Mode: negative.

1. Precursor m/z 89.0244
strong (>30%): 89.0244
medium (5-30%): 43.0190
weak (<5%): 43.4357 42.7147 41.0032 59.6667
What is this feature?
Ion formula C3H5O3-; adduct and structure open. Eluted at 3.5 min. CE 40.
Annotated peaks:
89.0244 C3H5O3- precursor
43.0190 C2H3O-
41.0032 C2HO-

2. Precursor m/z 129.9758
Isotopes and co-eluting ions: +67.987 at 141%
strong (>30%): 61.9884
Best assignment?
Likely salt cluster ion: CHNO5Na-. A better scan would help confirm this. Eluted at 3.5 min. CE 40.

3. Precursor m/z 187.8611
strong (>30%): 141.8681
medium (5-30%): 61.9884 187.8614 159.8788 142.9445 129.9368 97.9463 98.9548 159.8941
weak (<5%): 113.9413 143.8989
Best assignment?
Reads as inorganic or metal-containing ion. Eluted at 3.5 min. CE 40.

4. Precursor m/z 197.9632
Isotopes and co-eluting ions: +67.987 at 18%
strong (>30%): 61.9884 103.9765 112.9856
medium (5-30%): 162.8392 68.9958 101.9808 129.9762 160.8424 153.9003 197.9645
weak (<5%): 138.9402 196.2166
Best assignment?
Likely salt cluster ion: C2NO5F3Na-. Eluted at 3.5 min. CE 40.

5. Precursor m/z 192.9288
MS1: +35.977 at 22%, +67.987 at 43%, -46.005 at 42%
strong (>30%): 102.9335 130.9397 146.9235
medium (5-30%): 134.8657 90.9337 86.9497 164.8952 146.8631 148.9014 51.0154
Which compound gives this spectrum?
Reads as inorganic or metal-containing ion. Eluted at 3.6 min. CE 40.

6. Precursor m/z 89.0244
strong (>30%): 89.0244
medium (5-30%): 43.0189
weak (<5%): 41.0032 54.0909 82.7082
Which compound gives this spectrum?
Ion formula C3H5O3-; adduct and structure open. Eluted at 3.7 min. CE 40.
Annotated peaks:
89.0244 C3H5O3- precursor
43.0189 C2H3O-
41.0032 C2HO-

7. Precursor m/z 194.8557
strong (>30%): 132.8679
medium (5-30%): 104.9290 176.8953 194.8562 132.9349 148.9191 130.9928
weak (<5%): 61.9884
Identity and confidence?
Reads as inorganic or metal-containing ion. Eluted at 3.7 min. CE 40.

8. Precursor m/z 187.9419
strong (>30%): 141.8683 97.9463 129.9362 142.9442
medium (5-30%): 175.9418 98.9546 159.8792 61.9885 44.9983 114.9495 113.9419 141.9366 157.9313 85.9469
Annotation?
Reads as inorganic or metal-containing ion. Eluted at 3.7 min. CE 40.

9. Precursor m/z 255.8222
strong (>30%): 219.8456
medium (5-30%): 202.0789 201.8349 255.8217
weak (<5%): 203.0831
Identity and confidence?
Reads as inorganic or metal-containing ion. Eluted at 3.7 min. CE 40.

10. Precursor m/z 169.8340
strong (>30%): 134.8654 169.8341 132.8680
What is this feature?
Reads as inorganic or metal-containing ion. A better scan would help confirm this. Eluted at 3.7 min. CE 40.

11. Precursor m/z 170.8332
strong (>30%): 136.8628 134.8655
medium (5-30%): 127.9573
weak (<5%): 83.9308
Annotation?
Reads as inorganic or metal-containing ion. A better scan would help confirm this. Eluted at 3.8 min. CE 40.

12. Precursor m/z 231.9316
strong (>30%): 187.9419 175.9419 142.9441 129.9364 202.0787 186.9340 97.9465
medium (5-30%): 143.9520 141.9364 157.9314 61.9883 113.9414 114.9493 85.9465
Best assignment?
Reads as inorganic or metal-containing ion. Eluted at 3.8 min. CE 40.

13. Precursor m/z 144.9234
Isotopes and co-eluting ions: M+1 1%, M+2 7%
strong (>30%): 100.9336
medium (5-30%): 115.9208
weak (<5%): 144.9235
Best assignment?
Reads as inorganic or metal-containing ion. Eluted at 3.8 min. CE 40.

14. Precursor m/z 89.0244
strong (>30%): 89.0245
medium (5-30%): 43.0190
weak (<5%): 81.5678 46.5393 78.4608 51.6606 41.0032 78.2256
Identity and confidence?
Ion formula C3H5O3-; adduct and structure open. Eluted at 3.8 min. CE 40.
Annotated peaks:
89.0245 C3H5O3- precursor
43.0190 C2H3O-
41.0032 C2HO-

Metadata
Mass spectrometer: Thermo Orbitrap Exploris 240
Sample: run type: pooled QC; treatment factor: No Treatment; chromatography: HILIC; Acquity BEH (50 mm length × 2.1 mm i.d. 1.7 µm particle size); material: Plant
Dataset: Untargeted analysis of Gastrolobium bilobum
Accession: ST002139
